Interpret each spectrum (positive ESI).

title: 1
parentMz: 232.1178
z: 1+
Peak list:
(86.0614 | 49); (87.0446 | 999) (C4H7O2+ loss of C6H11NO3);
(88.0489 | 45); (122.0603 | 116) (C7H8NO+ loss of C3H10O4);
(130.0880 | 42); (140.0724 | 67);
(172.0968 | 479) (C8H14NO3+ loss of C2H4O2); (173.1004 | 69)
Assignment: Tentative composition C10H18NO5+. A better scan would help confirm this. Retention 32 s.
Possible structures for C10H17NO5 [M+H]+ (probability): 2-[acetyl(2-acetyloxyethyl)amino]ethyl acetate, CC(=O)OCCN(CCOC(C)=O)C(C)=O 0.14; not listed 0.86

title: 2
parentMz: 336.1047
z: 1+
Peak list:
(88.1133 | 43) (C5H14N+); (108.0463 | 42);
(163.0406 | 65); (218.0305 | 39) (C7H8NO7+ loss of C7H11Na);
(301.8149 | 39); (313.2765 | 41);
(336.1049 | 999) (precursor)
Assignment: Ion C14H19NNaO7+, likely [M+Na]+ of C14H19NO7; structure open. This ion alone may not settle the call. Retention 36 s.

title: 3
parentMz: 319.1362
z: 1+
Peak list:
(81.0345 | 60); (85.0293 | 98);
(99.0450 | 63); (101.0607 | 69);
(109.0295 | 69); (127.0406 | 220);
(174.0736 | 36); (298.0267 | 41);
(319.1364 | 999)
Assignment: Fragments with one fitting formula: 109.0295 C6H5O2+, 101.0607 C5H9O2+, 99.0450 C5H7O2+, 85.0293 C4H5O2+, 81.0345 C5H5O+. Retention 44 s.

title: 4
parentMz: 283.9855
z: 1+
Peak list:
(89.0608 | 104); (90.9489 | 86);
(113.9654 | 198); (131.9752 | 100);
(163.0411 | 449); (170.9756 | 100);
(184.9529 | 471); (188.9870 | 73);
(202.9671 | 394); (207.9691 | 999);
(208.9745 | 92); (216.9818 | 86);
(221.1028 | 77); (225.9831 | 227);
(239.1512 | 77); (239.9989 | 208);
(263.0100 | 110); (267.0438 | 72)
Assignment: Likely inorganic or metal-containing ion. Retention 46 s.

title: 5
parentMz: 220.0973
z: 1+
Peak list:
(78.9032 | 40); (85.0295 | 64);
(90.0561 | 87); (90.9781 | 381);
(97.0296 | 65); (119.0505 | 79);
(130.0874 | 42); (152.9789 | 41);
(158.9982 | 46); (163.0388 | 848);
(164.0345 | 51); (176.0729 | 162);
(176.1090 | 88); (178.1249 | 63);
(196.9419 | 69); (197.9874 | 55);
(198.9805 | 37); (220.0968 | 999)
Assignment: Neutral losses: CO2 to 176.1090. Fragments with one fitting formula: 130.0874 C6H12NO2+, 90.0561 C3H8NO2+, 85.0295 C4H5O2+. Retention 48 s.

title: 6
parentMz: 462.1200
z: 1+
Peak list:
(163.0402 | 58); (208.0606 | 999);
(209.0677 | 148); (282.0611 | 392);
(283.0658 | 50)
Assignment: Formula candidates: C22H24NO8S+ 0.16; C20H25NNaO8S+ 0.09. Retention 55 s.

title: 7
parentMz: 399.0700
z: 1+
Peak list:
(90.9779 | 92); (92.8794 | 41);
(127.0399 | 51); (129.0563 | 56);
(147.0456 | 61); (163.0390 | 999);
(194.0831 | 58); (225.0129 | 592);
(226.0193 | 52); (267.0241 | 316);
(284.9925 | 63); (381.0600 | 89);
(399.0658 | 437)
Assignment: Fragments with one fitting formula: 127.0399 C6H7O3+. Retention 63 s.

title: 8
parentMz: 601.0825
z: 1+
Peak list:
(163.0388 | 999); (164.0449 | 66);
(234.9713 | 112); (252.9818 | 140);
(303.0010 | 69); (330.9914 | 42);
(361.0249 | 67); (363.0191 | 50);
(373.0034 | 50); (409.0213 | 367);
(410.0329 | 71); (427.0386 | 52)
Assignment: Formula candidates: C22H26NaO16S+ 0.80. If right, neutral C22H26O16S, [M+Na]+. Under C22H26NaO16S+: fragment formulas: 330.9914 C9H8NaO12+, 163.0388 C9H7O3+. Retention 67 s.

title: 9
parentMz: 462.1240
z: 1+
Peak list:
(208.0604 | 999) (C10H10NO4+); (209.0637 | 160);
(282.0602 | 308) (C12H12NO7+ loss of C6H12O6)
Assignment: Tentative composition C18H24NO13+. Retention 91 s.

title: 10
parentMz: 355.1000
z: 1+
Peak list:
(135.0440 | 47) (C8H7O2+ (*C=Cc1ccc(O)c(O)c1)); (145.0284 | 72) (C9H5O2+);
(147.0440 | 325) (C9H7O2+ coumaroyl acylium); (163.0389 | 999) (C9H7O3+ caffeoyl acylium);
(164.0424 | 117); (165.0550 | 55) (C9H9O3+ (*C(=O)C=Cc1ccc(O)c(O)c1))
Assignment: [M+H]+ of C16H18O9, probably Chlorogenic Acid, O=C(C=Cc1ccc(O)c(O)c1)OC1CC(O)(C(=O)O)CC(O)C1O. Class: Cinnamic acids and derivatives. Retention 96 s.
Possible structures for C16H18O9 [M+H]+ (probability): Chlorogenic Acid, O=C(C=Cc1ccc(O)c(O)c1)OC1CC(O)(C(=O)O)CC(O)C1O 0.84; Cryptochlorogenic acid, O=C(C=Cc1ccc(O)c(O)c1)OC1C(O)CC(O)(C(=O)O)CC1O 0.04; not listed 0.12

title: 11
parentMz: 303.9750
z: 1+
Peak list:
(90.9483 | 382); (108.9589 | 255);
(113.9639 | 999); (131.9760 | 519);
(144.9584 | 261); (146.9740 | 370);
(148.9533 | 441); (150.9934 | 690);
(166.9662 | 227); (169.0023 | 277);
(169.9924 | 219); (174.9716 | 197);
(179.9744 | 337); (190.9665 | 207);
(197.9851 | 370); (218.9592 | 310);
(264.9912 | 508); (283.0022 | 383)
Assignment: Likely inorganic or metal-containing ion. Retention 101 s.

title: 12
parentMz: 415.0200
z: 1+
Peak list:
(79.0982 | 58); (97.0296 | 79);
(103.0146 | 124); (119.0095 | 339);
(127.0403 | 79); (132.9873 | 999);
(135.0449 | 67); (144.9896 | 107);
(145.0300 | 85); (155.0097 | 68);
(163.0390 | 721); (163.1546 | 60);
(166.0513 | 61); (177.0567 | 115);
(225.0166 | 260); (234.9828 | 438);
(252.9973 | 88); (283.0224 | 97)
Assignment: Fragments with one fitting formula: 97.0296 C5H5O2+. Formula candidates: C16H10F3N2O6S+ 0.16; C11H16N2O11PS+ 0.09. Retention 102 s.

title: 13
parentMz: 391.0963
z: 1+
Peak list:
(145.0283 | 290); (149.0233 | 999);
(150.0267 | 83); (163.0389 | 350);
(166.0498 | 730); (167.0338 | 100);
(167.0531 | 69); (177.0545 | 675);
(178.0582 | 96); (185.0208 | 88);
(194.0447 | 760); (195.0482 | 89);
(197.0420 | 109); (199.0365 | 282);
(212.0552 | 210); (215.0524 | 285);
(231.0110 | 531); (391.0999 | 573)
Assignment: Formula candidates: C18H19N2O6S+ 0.57; C14H19N2O11+ 0.13. If right, neutral C18H18N2O6S, [M+H]+. Under C18H19N2O6S+: peaks explained: 231.0110 C12H7O3S+, 215.0524 C13H11OS+, 212.0552 C9H10NO5+, 199.0365 C7H7N2O5+, 197.0420 C13H9S+, 194.0447 C9H8NO4+, 185.0208 C6H5N2O5+, 177.0545 C10H9O3+, 167.0338 C8H7O4+, 166.0498 C8H8NO3+, 163.0389 C9H7O3+, 149.0233 C8H5O3+, 145.0283 C9H5O2+. Retention 108 s.

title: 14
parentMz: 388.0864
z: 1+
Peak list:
(125.0962 | 137) (C8H13O+); (135.0441 | 43) (C8H7O2+);
(145.0283 | 66) (C9H5O2+); (149.0962 | 150) (C10H13O+);
(153.0912 | 43) (C9H13O2+); (154.0520 | 46);
(155.0703 | 168) (C8H11O3+); (163.0389 | 999) (C9H7O3+);
(164.0423 | 125); (173.0831 | 41);
(175.0390 | 112) (C10H7O3+); (191.1431 | 76);
(207.0651 | 321) (C11H11O4+ loss of C4H7NO7); (208.0646 | 174);
(209.1535 | 278); (227.0916 | 45) (C11H15O5+ loss of C4H3NO6);
(313.1151 | 84); (357.1055 | 180)
Assignment: Ion C15H18NO11+, likely [M+NH4]+ of C15H14O11; structure open. A better scan would help confirm this. Retention 114 s.
Possible structures for C15H14O11 [M+NH4]+ (probability): 2-O-Caffeoylhydroxycitric acid, O=C(O)CC(O)(C(=O)O)C(OC(=O)C=Cc1ccc(O)c(O)c1)C(=O)O 0.19; not listed 0.81

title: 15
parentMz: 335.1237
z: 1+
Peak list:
(163.0390 | 374) (C9H7O3+ loss of C7H12N2O3); (185.0435 | 56);
(211.0683 | 59); (215.1199 | 56);
(227.0831 | 46) (C13H11N2O2+ loss of C3H8O4); (229.0967 | 324) (C13H13N2O2+ loss of C3H6O4);
(243.1124 | 261) (C14H15N2O2+ loss of C2H4O4); (245.0923 | 297) (C13H13N2O3+ loss of C3H6O3);
(257.0951 | 126); (270.9797 | 68);
(271.1076 | 999) (C15H15N2O3+ loss of CH2O2 + H2O); (272.1155 | 204) (C15H16N2O3+•);
(281.0970 | 191); (287.1023 | 334) (C15H15N2O4+ loss of CH4O2);
(289.1216 | 59); (299.1031 | 292) (C16H15N2O4+ loss of 2 H2O);
(317.1129 | 209) (C16H17N2O5+ loss of H2O); (335.1253 | 117) (precursor)
Assignment: Ion C16H19N2O6+, likely [M+H]+ of C16H18N2O6; structure open. Retention 115 s.

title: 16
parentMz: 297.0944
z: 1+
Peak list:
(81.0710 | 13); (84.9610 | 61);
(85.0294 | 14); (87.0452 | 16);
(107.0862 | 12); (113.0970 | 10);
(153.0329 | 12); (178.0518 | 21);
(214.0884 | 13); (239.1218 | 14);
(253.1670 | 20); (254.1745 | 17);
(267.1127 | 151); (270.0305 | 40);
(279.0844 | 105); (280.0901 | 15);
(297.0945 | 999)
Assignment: Neutral losses: H2O to 279.0844. Fragments with one fitting formula: 113.0970 C7H13O+, 107.0862 C8H11+, 85.0294 C4H5O2+, 81.0710 C6H9+. Retention 130 s.

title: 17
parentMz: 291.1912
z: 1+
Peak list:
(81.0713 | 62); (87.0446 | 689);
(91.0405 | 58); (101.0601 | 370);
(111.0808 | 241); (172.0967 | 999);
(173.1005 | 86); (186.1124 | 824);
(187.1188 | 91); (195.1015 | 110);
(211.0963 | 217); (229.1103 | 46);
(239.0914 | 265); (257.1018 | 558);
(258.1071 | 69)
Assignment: Formula candidates: C13H27N2O5+ 0.51. If right, neutral C13H26N2O5, [M+H]+. Under C13H27N2O5+: peaks explained: 195.1015 C11H15O3+, 186.1124 C9H16NO3+, 172.0967 C8H14NO3+, 111.0808 C7H11O+, 101.0601 C5H9O2+, 87.0446 C4H7O2+. Retention 133 s.

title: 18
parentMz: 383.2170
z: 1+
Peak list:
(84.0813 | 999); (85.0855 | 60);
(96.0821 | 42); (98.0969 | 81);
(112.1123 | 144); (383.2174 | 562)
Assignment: Fragments with one fitting formula: 112.1123 C7H14N+, 98.0969 C6H12N+, 84.0813 C5H10N+. Formula candidates: C19H31N2O6+ 0.46. Retention 139 s.

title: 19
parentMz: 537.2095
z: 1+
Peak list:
(136.0775 | 56); (148.0393 | 145) (C8H6NO2+);
(166.0520 | 74); (166.0863 | 183) (C9H12NO2+);
(172.0416 | 109); (179.0509 | 53);
(190.0527 | 51); (204.0655 | 999) (C11H10NO3+);
(205.0724 | 125); (255.1130 | 78) (C15H15N2O2+);
(273.1227 | 146) (C15H17N2O3+); (283.1075 | 95) (C16H15N2O3+);
(301.1180 | 680) (C16H17N2O4+); (302.1214 | 137);
(319.1344 | 97) (C9H23N2O10+); (343.1285 | 350) (C18H19N2O5+ loss of C7H14O6);
(344.1314 | 80); (357.1446 | 118) (C19H21N2O5+ loss of C6H12O6)
Assignment: Tentative composition C25H33N2O11+. Retention 141 s.

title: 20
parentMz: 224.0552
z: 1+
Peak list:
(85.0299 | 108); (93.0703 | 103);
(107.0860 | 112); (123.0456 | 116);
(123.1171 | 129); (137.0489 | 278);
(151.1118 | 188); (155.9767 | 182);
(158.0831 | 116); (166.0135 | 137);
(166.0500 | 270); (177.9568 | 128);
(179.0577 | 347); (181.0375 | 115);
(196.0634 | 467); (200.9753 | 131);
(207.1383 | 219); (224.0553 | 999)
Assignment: Composition C10H10NO5+; not identified further. A better scan would help confirm this. Retention 142 s.

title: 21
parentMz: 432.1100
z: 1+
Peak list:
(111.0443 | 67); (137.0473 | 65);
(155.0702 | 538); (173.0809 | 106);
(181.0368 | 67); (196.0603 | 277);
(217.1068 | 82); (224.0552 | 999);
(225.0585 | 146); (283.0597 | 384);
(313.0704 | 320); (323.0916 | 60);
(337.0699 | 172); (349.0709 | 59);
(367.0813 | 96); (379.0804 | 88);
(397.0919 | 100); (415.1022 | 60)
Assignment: Formula candidates: C24H18NO7+ 0.14. Retention 142 s.

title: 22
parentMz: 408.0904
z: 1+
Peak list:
(153.0197 | 19); (169.0494 | 16) (C8H9O4+);
(185.0437 | 11); (200.0338 | 15) (C11H6NO3+);
(218.0430 | 91) (C9H9NNaO4+ loss of C7H10O6); (311.8238 | 11);
(341.4059 | 12); (379.0926 | 23);
(408.0899 | 999) (precursor)
Assignment: Tentative composition C16H19NNaO10+. Retention 148 s.

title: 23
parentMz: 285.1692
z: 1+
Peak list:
(81.0340 | 666) (C5H5O+); (81.0705 | 241) (C6H9+);
(83.0869 | 361); (85.0289 | 336) (C4H5O2+);
(91.0547 | 254) (C7H7+ loss of C8H18O5); (93.0704 | 167) (C7H9+ loss of C8H16O5);
(95.0496 | 321) (C6H7O+ loss of C9H18O4); (105.0703 | 237) (C8H9+ loss of C7H16O5);
(111.0820 | 167); (119.0872 | 206);
(133.1013 | 162) (C10H13+ loss of C5H12O5); (147.1187 | 321);
(157.1012 | 252) (C12H13+ loss of C3H12O5); (175.1142 | 339);
(193.1223 | 878) (C12H17O2+ loss of C3H8O3); (194.1256 | 174);
(211.1326 | 545) (C12H19O3+ loss of C3H6O2); (285.1694 | 999) (precursor)
Assignment: Ion C15H25O5+, likely [M+H]+ of C15H24O5; structure open. Retention 152 s.
Possible structures for C15H24O5 [M+H]+ (probability): O=C(CCCCCCCc1ccco1)OCC(O)CO (in silico) 0.11; CCC=CCC1C(=O)CCC1CC(=O)OCC(O)CO 0.10; not listed 0.79

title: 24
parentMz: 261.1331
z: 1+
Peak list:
(83.0504 | 73); (87.0446 | 84) (C4H7O2+ loss of C8H14O4);
(89.0603 | 66) (C4H9O2+ loss of C8H12O4); (101.0613 | 50);
(111.0446 | 161) (C6H7O2+ loss of C6H14O4); (113.0613 | 56);
(127.0754 | 76) (C7H11O2+ loss of C5H10O4); (129.0550 | 104) (C6H9O3+ loss of C6H12O3);
(155.0702 | 999) (C8H11O3+ loss of C4H10O3); (156.0738 | 109);
(158.0811 | 358); (172.0972 | 70);
(173.0809 | 440) (C8H13O4+ loss of C4H8O2); (217.1101 | 73);
(261.1330 | 523) (precursor)
Assignment: Tentative composition C12H21O6+. Retention 158 s.

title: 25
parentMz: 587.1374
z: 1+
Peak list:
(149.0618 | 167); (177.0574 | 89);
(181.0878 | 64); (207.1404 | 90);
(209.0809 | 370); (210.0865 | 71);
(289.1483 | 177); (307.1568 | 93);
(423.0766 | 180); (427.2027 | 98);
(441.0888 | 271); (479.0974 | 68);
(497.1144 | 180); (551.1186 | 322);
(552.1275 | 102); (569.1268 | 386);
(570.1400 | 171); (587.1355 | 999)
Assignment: Likely Apigenin 6-C-glucoside 8-C-arabinoside, O=c1cc(-c2ccc(O)cc2)oc2c(C3OC(CO)C(O)C3O)c(O)c(C3OC(CO)C(O)C(O)C3O)c(O)c12 or a close isomer (C26H28O14, [M+Na]+). Retention 158 s.

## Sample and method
Source: Zea mays
Acquired on: Q-Exactive
Study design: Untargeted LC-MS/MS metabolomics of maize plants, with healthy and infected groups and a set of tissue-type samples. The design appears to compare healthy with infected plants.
Health: healthy
Method: Q-Exactive LC-MS/MS
Title: 3D-Maize I
MassIVE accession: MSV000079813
